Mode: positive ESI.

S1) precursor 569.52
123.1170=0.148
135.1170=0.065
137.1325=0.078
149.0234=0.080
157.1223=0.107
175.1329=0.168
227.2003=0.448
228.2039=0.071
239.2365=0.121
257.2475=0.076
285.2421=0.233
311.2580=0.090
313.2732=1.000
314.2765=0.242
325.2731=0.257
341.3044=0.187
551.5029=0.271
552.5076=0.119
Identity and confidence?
By mass alone: 135.1170 C10H15+, 123.1170 C9H15+. No confident formula. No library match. It comes off at 62.4 min.

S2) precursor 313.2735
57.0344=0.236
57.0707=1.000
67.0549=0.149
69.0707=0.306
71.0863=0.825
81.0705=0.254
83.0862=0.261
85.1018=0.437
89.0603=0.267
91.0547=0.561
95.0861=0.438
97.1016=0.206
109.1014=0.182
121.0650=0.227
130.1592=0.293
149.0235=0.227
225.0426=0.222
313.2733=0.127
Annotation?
By mass alone: 109.1014 C8H13+, 97.1016 C7H13+, 95.0861 C7H11+, 91.0547 C7H7+, 89.0603 C4H9O2+, 85.1018 C6H13+, 83.0862 C6H11+, 81.0705 C6H9+, 71.0863 C5H11+, 69.0707 C5H9+, 67.0549 C5H7+, 57.0707 C4H9+, 57.0344 C3H5O+. No confident formula. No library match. It comes off at 62.4 min.

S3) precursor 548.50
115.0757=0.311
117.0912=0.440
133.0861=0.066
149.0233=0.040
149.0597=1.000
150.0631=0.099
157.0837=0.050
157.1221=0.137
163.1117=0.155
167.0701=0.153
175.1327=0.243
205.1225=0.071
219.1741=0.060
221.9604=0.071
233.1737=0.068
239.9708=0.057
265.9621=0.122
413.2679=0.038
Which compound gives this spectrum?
By mass alone: 117.0912 C6H13O2+, 115.0757 C6H11O2+. No confident formula. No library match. It comes off at 62.4 min.

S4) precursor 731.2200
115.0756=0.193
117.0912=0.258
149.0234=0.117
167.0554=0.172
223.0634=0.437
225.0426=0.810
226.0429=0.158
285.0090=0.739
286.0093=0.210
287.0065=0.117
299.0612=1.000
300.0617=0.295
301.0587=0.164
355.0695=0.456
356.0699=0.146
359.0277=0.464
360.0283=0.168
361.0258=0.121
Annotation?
Reads as siloxane background ion. (p = 0.95). It comes off at 62.5 min.

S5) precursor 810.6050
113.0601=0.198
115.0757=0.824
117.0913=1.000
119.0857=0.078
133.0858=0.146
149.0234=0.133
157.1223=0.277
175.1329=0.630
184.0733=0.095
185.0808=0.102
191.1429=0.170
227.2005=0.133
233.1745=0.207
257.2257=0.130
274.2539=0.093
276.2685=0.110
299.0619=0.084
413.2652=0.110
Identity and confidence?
By mass alone: 119.0857 C9H11+, 117.0913 C6H13O2+, 115.0757 C6H11O2+, 113.0601 C6H9O2+. No confident formula. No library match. It comes off at 62.5 min.

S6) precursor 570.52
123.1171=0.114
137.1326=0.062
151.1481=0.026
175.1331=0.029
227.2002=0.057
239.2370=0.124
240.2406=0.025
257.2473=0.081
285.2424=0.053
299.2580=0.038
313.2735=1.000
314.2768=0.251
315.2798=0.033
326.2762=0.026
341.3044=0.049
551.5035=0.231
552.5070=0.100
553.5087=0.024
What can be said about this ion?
By mass alone: 123.1171 C9H15+. No confident formula. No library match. It comes off at 62.5 min.

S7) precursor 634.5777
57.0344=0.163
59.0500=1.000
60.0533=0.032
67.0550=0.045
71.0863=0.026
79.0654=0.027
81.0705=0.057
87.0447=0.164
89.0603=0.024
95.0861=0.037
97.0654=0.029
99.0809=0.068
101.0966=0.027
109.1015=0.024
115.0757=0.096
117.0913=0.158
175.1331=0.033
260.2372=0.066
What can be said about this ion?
By mass alone: 117.0913 C6H13O2+, 115.0757 C6H11O2+, 99.0809 C6H11O+, 87.0447 C4H7O2+, 81.0705 C6H9+, 59.0500 C3H7O+, 57.0344 C3H5O+. No confident formula. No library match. It comes off at 62.5 min.

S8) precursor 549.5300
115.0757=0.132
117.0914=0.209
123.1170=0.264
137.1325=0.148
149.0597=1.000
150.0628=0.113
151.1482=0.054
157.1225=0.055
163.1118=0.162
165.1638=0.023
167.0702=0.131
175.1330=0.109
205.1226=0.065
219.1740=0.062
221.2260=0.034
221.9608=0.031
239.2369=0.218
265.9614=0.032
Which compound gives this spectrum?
By mass alone: 123.1170 C9H15+, 117.0914 C6H13O2+, 115.0757 C6H11O2+. No confident formula. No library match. It comes off at 62.5 min.

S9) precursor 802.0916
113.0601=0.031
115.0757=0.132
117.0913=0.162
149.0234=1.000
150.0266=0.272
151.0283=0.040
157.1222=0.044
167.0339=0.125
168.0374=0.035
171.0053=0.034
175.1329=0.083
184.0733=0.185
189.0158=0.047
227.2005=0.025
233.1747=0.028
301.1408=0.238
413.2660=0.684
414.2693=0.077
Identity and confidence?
By mass alone: 117.0913 C6H13O2+, 115.0757 C6H11O2+. No confident formula. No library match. It comes off at 62.6 min.

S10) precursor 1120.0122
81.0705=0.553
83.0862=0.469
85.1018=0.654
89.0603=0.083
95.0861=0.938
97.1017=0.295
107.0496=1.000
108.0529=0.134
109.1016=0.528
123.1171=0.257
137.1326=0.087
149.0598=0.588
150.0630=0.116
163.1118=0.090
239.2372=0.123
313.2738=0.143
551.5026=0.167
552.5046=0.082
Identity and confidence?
By mass alone: 123.1171 C9H15+, 109.1016 C8H13+, 107.0496 C7H7O+, 97.1017 C7H13+, 95.0861 C7H11+, 89.0603 C4H9O2+, 85.1018 C6H13+, 83.0862 C6H11+, 81.0705 C6H9+. No confident formula. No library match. It comes off at 62.7 min.

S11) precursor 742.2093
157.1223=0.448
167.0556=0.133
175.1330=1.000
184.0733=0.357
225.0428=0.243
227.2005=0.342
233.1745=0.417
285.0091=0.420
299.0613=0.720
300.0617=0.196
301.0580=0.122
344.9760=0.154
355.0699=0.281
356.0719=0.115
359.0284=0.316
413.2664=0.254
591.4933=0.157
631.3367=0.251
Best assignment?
Reads as siloxane background ion. (p = 0.95). It comes off at 62.7 min.

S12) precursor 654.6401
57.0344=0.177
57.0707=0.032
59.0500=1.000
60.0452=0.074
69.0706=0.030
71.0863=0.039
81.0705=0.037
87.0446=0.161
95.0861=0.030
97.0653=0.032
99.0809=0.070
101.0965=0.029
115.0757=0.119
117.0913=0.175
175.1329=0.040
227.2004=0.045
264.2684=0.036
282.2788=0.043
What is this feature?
By mass alone: 117.0913 C6H13O2+, 115.0757 C6H11O2+, 99.0809 C6H11O+, 87.0446 C4H7O2+, 60.0452 C2H6NO+, 59.0500 C3H7O+, 57.0344 C3H5O+. No confident formula. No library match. It comes off at 62.7 min.

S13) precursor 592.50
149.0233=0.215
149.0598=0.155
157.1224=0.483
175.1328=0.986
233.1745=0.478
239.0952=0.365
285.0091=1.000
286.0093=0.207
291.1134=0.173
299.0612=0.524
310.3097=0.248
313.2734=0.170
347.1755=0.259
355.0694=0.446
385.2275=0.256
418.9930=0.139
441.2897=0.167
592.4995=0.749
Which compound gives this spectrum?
No confident formula. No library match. It comes off at 62.7 min.

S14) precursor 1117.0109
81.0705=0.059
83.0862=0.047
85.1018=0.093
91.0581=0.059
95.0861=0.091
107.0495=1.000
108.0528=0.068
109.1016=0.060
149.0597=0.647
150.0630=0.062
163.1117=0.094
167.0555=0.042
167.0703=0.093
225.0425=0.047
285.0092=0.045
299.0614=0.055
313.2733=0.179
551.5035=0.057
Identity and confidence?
By mass alone: 109.1016 C8H13+, 107.0495 C7H7O+, 95.0861 C7H11+, 85.1018 C6H13+, 81.0705 C6H9+. No confident formula. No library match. It comes off at 62.7 min.

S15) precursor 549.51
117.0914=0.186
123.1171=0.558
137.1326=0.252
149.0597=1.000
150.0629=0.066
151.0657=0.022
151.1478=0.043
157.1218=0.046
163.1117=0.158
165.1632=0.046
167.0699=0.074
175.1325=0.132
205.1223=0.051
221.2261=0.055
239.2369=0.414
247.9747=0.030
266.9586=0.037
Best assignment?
By mass alone: 137.1326 C10H17+, 123.1171 C9H15+, 117.0914 C6H13O2+. No confident formula. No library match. It comes off at 62.7 min.

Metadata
Species: Theonella swinhoei
Instrument: Q Exactive
Preparation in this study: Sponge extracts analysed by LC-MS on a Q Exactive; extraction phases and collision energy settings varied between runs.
Data set: Theonella swinhoei (white chemotype)
